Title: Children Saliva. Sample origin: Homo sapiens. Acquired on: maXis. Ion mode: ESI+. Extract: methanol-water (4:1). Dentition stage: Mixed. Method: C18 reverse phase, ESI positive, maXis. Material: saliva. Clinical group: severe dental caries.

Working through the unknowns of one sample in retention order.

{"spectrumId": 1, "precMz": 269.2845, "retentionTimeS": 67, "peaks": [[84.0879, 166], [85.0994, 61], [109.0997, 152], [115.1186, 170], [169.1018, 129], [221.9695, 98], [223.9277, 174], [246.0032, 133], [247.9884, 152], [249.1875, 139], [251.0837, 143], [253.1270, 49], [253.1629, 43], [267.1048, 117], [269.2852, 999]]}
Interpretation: Tentative composition C18H37O+. A better scan would help confirm this. Some main peaks are unassigned, so the spectrum may be mixed.

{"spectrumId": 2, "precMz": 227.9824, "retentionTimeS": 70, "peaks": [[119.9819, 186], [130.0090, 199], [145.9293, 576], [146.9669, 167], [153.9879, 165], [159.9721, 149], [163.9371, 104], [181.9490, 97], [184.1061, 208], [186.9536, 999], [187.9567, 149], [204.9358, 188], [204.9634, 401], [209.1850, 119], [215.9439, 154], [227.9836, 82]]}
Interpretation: Reads as inorganic or metal-containing ion. A better scan would help confirm this.

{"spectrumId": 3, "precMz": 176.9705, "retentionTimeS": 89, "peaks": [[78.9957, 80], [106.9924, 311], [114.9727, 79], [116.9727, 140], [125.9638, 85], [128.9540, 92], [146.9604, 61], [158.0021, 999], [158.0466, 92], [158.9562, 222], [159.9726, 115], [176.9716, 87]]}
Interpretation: Probably not a sample metabolite as such: calcium adduct ion, CaC4H4NO3Na+.
